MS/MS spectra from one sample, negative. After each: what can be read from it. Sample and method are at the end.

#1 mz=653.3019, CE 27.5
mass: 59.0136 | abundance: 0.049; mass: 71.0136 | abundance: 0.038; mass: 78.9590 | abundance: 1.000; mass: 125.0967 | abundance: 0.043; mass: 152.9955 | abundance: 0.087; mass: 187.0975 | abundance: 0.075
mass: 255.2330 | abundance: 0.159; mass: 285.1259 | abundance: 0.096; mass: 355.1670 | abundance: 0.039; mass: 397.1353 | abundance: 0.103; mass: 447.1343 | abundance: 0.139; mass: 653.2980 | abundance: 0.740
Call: Tentative composition C33H51O9P2-. Confidence 0.64.
Peak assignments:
- 59.0136 C2H3O2-
- 78.9590 O3P-
- 125.0967 C8H13O-
- 152.9955 C3H6O5P-
- 187.0975 C9H15O4-
- 255.2330 C16H31O2-
- 285.1259 C14H22O4P-
- 397.1353 C19H27O5P2-
- 447.1343 C19H29O8P2-
- 653.2980 C33H51O9P2- (precursor)

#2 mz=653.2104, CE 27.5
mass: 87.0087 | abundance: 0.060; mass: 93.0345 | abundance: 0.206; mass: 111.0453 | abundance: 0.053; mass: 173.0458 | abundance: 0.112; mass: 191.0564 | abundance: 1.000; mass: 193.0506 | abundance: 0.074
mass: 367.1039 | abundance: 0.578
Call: Candidate ion formulas, none certain: C30H37O16-, score 0.63. If right, neutral C30H38O16, [M-H]-. If C30H37O16-: main product ions: 367.1039 C17H19O9-, 193.0506 C10H9O4-, 191.0564 C7H11O6-, 173.0458 C7H9O5-, 111.0453 C6H7O2-, 93.0345 C6H5O-, 87.0087 C3H3O3-. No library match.

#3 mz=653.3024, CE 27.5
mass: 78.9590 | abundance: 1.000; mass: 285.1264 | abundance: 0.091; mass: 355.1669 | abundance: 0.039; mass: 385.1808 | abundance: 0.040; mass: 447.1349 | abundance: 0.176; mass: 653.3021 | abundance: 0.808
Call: Tentative composition C33H51O9P2-. Confidence 0.64.
Peak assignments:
- 78.9590 O3P-
- 285.1264 C14H22O4P-
- 447.1349 C19H29O8P2-
- 653.3021 C33H51O9P2- (precursor)

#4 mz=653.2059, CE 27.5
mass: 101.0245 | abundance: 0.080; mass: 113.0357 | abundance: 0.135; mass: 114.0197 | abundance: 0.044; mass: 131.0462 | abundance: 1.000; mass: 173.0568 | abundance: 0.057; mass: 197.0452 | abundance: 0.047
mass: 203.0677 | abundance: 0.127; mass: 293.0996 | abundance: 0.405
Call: Fragments with one fitting formula: 173.0568 C6H9N2O4-, 113.0357 C4H5N2O2-, 101.0245 C4H5O3-. Candidate ion formulas, none certain: C25H37N2O18-, score 0.35. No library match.

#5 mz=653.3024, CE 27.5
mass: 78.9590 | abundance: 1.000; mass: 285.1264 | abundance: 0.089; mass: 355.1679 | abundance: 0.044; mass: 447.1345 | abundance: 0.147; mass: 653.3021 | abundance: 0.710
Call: Tentative composition C33H51O9P2-. Confidence 0.64.
Peak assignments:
- 78.9590 O3P-
- 285.1264 C14H22O4P-
- 355.1679 C18H28O5P-
- 447.1345 C19H29O8P2-
- 653.3021 C33H51O9P2- (precursor)

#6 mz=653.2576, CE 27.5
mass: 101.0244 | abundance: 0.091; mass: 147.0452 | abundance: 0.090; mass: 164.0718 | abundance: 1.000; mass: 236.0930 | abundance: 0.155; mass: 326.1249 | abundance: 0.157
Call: Fragments with one fitting formula: 101.0244 C4H5O3-. Candidate ion formulas, none certain: C30H41N2O14-, score 0.19. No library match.

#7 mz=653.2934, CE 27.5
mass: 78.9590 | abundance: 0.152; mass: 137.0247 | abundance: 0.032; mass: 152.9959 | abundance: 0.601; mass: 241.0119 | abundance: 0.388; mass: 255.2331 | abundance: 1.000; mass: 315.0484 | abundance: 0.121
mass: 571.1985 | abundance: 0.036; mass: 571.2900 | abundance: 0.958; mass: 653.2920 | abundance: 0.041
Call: Candidate ion formulas, none certain: C29H50O14P-, score 0.85. If right, neutral C29H51O14P, [M-H]-. If C29H50O14P-: peaks explained: 571.2900 C25H48O12P-, 315.0484 C9H16O10P-, 255.2331 C16H31O2-, 241.0119 C6H10O8P-, 152.9959 C3H6O5P-, 78.9590 O3P-. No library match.

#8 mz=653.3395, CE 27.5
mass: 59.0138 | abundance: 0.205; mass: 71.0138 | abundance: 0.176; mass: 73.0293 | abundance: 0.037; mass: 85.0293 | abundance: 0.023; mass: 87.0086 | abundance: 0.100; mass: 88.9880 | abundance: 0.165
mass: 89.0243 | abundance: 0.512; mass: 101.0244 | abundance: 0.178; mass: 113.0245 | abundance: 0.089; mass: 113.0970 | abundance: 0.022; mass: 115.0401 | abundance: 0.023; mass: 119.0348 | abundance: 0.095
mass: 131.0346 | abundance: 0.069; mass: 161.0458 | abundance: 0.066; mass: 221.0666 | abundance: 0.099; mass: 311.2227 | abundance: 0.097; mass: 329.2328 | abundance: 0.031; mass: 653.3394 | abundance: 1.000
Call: Candidate ion formulas, none certain: C30H53O15-, score 0.89; C31H57O10S2-, score 0.09. If C30H53O15-: fragment formulas: 329.2328 C18H33O5-, 311.2227 C18H31O4-, 221.0666 C8H13O7-, 161.0458 C6H9O5-, 131.0346 C5H7O4-, 119.0348 C4H7O4-, 115.0401 C5H7O3-, 113.0970 C7H13O-, 113.0245 C5H5O3-, 101.0244 C4H5O3-, 89.0243 C3H5O3-, 88.9880 C2HO4-, 87.0086 C3H3O3-, 85.0293 C4H5O2-, 73.0293 C3H5O2-, 71.0138 C3H3O2-, 59.0138 C2H3O2-. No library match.

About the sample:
Species named by the depositors: Coptis chinensis
MS platform: Q Exactive
Data set: Reference metabolome of Coptis chinensis, several tissues, redundant spectra removed
